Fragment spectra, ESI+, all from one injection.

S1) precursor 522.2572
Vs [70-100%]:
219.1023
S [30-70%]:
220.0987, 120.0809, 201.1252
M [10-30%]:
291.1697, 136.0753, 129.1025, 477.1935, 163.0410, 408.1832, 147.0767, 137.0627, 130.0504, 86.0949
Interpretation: Fragments with one fitting formula: 147.0767 C5H11N2O3+, 130.0504 C5H8NO3+, 120.0809 C8H10N+. Elutes at 3.5 min.

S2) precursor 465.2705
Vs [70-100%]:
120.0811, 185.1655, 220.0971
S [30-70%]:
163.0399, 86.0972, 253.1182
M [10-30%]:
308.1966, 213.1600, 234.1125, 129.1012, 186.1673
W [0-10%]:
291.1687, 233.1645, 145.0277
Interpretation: Fragments with one fitting formula: 120.0811 C8H10N+, 86.0972 C5H12N+. Elutes at 3.6 min.

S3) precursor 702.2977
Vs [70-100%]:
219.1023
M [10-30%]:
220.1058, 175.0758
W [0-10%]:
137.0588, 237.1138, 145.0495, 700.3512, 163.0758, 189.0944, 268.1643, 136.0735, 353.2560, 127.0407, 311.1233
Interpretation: Tentatively COc1cc(C2c3cc(O)c(OC)cc3CC(CO)C2COC2OC(CO)C(O)C(O)C2OC2OC(CO)C(O)C(O)C2O)ccc1O or a related isomer (C32H44O16, [M+NH4]+). Class: Lignan glycosides. Elutes at 3.6 min.
Possible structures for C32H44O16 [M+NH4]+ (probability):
  12% COc1cc(C2c3cc(O)c(OC)cc3CC(CO)C2COC2OC(CO)C(O)C(O)C2OC2OC(CO)C(O)C(O)C2O)ccc1O
  8% Clemastanin B, COc1cc(CC2COC(c3ccc(OC4OC(CO)C(O)C(O)C4O)c(OC)c3)C2CO)ccc1OC1OC(CO)C(O)C(O)C1O
  80% something else
Peak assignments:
  237.1138 C13H17O4+
  219.1023 C13H15O3+
  175.0758 C11H11O2+
  163.0758 C10H11O2+
  145.0495 C6H9O4+

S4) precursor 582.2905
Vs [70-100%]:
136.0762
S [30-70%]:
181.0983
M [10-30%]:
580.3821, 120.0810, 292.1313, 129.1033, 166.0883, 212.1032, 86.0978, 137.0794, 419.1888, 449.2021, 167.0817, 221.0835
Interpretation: Fragments with one fitting formula: 136.0762 C8H10NO+, 129.1033 C6H13N2O+, 120.0810 C8H10N+. Elutes at 3.6 min.

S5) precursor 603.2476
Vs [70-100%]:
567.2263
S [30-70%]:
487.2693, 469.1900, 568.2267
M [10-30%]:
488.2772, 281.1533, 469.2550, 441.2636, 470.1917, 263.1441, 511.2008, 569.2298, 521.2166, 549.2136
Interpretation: Losses from the precursor: 2 H2O to 567.2263. Elutes at 3.7 min.

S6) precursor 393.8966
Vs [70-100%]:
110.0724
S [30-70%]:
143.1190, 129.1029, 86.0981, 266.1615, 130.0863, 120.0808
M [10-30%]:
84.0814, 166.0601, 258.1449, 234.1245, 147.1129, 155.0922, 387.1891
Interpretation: Fragments with one fitting formula: 147.1129 C6H15N2O2+, 143.1190 C7H15N2O+, 129.1029 C6H13N2O+, 120.0808 C8H10N+, 84.0814 C5H10N+. Elutes at 3.8 min.

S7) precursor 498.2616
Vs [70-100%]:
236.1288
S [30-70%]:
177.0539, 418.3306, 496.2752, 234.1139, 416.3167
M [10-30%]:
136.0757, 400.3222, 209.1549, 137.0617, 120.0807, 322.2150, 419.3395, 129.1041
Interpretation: Best ion formula, uncertain: C27H36N3O6+. Elutes at 3.8 min.
Possible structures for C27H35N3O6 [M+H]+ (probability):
  15% Di-feruloyl-spermidine, COc1cc(C=CC(=O)NCCCCNCCCNC(=O)C=Cc2ccc(O)c(OC)c2)ccc1O
  5% COc1cc(C=CC(=O)NCCCCN(CCCN)C(=O)C=Cc2ccc(O)c(OC)c2)ccc1O
  80% something else
Peak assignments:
  236.1288 C13H18NO3+
  234.1139 C13H16NO3+
  209.1549 C13H21O2+
  177.0539 C8H7N3O2+•
  136.0757 C8H10NO+
  120.0807 C8H10N+

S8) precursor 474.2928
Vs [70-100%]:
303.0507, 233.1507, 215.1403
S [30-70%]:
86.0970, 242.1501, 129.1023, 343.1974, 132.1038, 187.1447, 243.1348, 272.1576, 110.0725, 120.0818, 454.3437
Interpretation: Best ion formula, uncertain: C21H40N5O7+. Elutes at 3.9 min.
Peak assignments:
  343.1974 C15H27N4O5+
  272.1576 C7H22N5O6+
  243.1348 C11H19N2O4+
  242.1501 C11H20N3O3+
  233.1507 C10H21N2O4+
  215.1403 C10H19N2O3+
  187.1447 C9H19N2O2+
  129.1023 C6H13N2O+
  120.0818 C8H10N+
  110.0725 C5H8N3+
  86.0970 C5H12N+

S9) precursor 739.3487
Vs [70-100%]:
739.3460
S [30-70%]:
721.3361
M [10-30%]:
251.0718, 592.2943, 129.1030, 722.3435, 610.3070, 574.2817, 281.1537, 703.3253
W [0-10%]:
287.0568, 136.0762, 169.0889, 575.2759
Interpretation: Losses from the precursor: C5H7NO3 to 610.3070. Fragments with one fitting formula: 136.0762 C8H10NO+, 129.1030 C6H13N2O+. Candidate ion formulas, none certain: C39H51N2O12+, score 0.17; C43H48N4NaO6+, score 0.13. Elutes at 3.9 min.

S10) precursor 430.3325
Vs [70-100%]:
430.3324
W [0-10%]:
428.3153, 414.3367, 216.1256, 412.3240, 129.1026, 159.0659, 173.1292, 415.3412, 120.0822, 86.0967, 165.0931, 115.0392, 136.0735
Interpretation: Best ion formula, uncertain: C27H44NO3+. Elutes at 3.9 min.

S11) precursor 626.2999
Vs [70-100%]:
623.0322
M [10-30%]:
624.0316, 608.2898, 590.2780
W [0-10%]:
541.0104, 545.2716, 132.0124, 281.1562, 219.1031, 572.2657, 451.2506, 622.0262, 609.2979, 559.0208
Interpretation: Losses from the precursor: H2O to 608.2898, 2 H2O to 590.2780. Elutes at 3.9 min.

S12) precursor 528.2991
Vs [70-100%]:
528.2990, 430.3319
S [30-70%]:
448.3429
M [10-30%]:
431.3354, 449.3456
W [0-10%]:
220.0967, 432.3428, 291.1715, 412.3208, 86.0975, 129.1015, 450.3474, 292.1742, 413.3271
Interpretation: Ion C27H46NO7S+, likely [M+H]+ of C27H45NO7S; structure open. Class: Steroids and steroid derivatives. Elutes at 4.0 min.
Peak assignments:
  528.2990 precursor
  448.3429 C27H46NO4+
  430.3319 C27H44NO3+
  220.0967 C12H14NO3+

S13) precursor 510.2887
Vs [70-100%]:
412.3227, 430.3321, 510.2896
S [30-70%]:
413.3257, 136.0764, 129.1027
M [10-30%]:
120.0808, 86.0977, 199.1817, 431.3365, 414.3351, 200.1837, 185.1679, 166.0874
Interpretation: Best ion formula, uncertain: C27H44NO6S+. Elutes at 4.0 min.
Peak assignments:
  510.2896 precursor
  430.3321 C27H44NO3+
  412.3227 C27H42NO2+
  166.0874 C9H12NO2+
  136.0764 C8H10NO+
  120.0808 C8H10N+
  86.0977 C5H12N+

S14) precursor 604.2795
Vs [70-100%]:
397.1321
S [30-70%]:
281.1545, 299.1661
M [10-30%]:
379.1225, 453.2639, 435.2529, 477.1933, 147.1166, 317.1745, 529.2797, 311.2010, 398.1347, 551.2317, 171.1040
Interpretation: Fragments with one fitting formula: 147.1166 C11H15+. Elutes at 4.2 min.

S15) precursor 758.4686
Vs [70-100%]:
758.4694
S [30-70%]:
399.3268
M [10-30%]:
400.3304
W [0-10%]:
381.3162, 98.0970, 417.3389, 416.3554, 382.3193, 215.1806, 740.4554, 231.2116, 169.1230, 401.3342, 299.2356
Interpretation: Ion C39H68NO13+, likely [M+NH4]+ of C39H64O13; structure open. Class: Steroids and steroid derivatives. Elutes at 4.2 min.
Possible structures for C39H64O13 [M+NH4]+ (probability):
  15% CC1=C(CCC(C)COC2OC(CO)C(O)C(O)C2O)OC2CC3C4CCC5CC(OC6OC(CO)C(O)C(O)C6O)CCC5(C)C4CCC3(C)C12 (in silico)
  7% tiqueside, CC1CCC2(OC1)OC1CC3C4CCC5CC(OC6OC(CO)C(OC7OC(CO)C(O)C(O)C7O)C(O)C6O)CCC5(C)C4CCC3(C)C1C2C
  3% CC1=C(CCC(C)CO)OC2CC3C4CCC5CC(OC6OC(CO)C(O)C(O)C6OC6OC(CO)C(O)C(O)C6O)CCC5(C)C4CCC3(C)C12
  75% something else
Peak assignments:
  758.4694 precursor
  417.3389 C27H45O3+
  416.3554 C27H46NO2+
  399.3268 C27H43O2+
  381.3162 C27H41O+
  231.2116 C17H27+
  215.1806 C16H23+
  169.1230 C10H17O2+

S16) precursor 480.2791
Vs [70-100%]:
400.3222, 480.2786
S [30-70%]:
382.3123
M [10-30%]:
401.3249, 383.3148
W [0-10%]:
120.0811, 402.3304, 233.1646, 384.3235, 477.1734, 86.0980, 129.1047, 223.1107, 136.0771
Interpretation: Losses from the precursor: SO3 to 400.3222. Candidate ion formulas, none certain: C26H42NO5S+, score 0.53. If C26H42NO5S+: fragments: 400.3222 C26H42NO2+, 382.3123 C26H40NO+, 120.0811 C8H10N+. Elutes at 4.2 min.

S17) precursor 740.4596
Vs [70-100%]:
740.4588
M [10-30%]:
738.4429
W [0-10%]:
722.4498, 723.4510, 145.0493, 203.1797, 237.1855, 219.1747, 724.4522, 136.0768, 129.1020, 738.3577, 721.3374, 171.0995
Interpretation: Losses from the precursor: H2O to 722.4498. Fragments with one fitting formula: 136.0768 C8H10NO+. Elutes at 4.2 min.

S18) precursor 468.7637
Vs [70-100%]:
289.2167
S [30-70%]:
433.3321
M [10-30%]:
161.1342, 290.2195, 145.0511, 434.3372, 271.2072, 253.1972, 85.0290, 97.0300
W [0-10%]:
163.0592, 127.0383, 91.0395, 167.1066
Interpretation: Fragments with one fitting formula: 91.0395 C3H7O3+, 85.0290 C4H5O2+. Elutes at 4.3 min.

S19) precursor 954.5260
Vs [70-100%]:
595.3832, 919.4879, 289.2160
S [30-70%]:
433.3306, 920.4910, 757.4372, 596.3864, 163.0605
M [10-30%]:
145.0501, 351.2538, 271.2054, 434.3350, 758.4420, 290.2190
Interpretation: Composition C45H80NO20+; not identified further. Elutes at 4.3 min.

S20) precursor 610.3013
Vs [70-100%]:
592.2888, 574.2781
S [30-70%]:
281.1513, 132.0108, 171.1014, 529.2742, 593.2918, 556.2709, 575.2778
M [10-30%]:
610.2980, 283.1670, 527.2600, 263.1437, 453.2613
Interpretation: Losses from the precursor: 3 H2O to 556.2709. Elutes at 4.3 min.

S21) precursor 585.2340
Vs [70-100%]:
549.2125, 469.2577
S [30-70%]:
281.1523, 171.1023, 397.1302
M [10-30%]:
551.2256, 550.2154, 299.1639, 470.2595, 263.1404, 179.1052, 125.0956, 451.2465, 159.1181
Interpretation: Losses from the precursor: 2 H2O to 549.2125. Fragments with one fitting formula: 171.1023 C9H15O3+, 159.1181 C12H15+. Elutes at 4.3 min.

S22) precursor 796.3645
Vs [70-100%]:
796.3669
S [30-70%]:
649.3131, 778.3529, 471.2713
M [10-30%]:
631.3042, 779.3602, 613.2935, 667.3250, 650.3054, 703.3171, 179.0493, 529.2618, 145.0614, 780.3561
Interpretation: Losses from the precursor: H2O to 778.3529, C5H7NO3 to 667.3250, C6H10O4 to 650.3054. Fragments with one fitting formula: 145.0614 C5H9N2O3+. Elutes at 4.4 min.

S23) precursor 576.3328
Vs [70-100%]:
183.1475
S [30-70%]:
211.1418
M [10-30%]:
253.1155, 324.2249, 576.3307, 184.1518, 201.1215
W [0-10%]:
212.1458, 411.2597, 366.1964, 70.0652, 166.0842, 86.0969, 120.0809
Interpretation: Fragments with one fitting formula: 120.0809 C8H10N+, 86.0969 C5H12N+, 70.0652 C4H8N+. Elutes at 4.4 min.

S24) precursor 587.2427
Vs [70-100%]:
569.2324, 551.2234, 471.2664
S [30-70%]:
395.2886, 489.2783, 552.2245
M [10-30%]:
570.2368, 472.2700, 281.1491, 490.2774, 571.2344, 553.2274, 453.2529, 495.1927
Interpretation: Losses from the precursor: H2O to 569.2324, 2 H2O to 551.2234. Elutes at 4.4 min.

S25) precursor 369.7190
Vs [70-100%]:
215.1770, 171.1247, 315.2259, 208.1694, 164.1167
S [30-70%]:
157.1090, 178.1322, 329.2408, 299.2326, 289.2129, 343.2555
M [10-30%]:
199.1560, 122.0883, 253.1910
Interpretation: Fragments with one fitting formula: 157.1090 C6H13N4O+. Elutes at 4.4 min.

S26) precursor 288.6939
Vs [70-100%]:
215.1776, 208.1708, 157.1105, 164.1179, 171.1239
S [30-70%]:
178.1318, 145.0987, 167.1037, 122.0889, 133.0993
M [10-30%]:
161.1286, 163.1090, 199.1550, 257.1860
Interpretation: Unassigned. Elutes at 4.4 min.

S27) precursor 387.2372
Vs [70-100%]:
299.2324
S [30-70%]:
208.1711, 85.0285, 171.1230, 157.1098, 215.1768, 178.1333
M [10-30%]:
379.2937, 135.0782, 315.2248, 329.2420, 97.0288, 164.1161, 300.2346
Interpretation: Fragments with one fitting formula: 97.0288 C5H5O2+, 85.0285 C4H5O2+. Elutes at 4.4 min.

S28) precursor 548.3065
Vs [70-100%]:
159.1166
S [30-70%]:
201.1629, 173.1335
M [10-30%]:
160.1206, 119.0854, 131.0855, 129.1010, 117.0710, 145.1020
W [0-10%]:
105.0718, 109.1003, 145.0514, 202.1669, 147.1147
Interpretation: Best ion formula, uncertain: C26H46NO11+. Elutes at 4.5 min.
Peak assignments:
  173.1335 C13H17+
  159.1166 C12H15+
  145.1020 C11H13+
  131.0855 C10H11+
  119.0854 C9H11+
  117.0710 C9H9+

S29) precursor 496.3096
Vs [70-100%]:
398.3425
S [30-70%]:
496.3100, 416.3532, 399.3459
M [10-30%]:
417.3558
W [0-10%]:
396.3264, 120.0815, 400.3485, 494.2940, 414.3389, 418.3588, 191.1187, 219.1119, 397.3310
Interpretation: Best ion formula, uncertain: C27H46NO5S+. Class: Steroids and steroid derivatives. Elutes at 4.5 min.
Possible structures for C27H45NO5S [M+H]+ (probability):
  10% CC(C)CCCC(C)C1CCC2C3CC(=NO)C4=CC(OS(=O)(=O)O)CCC4(C)C3CCC12C
  5% CC1CCC2C(C)C3CCC4C(CC5C4CC(O)C4CC(OS(=O)(=O)O)CCC45C)C3CN2C1 (in silico)
  85% something else
Peak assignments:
  496.3100 precursor
  416.3532 C27H46NO2+
  398.3425 C27H44NO+
  396.3264 C27H42NO+

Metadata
Source given for the study: food metagenome
Acquired on: maXis
This injection: extract: ethanol-water; material: food; method: C18 reverse phase, positive ESI, maXis Impact HD
Data set: GFOP - Food - Plate1-26;28
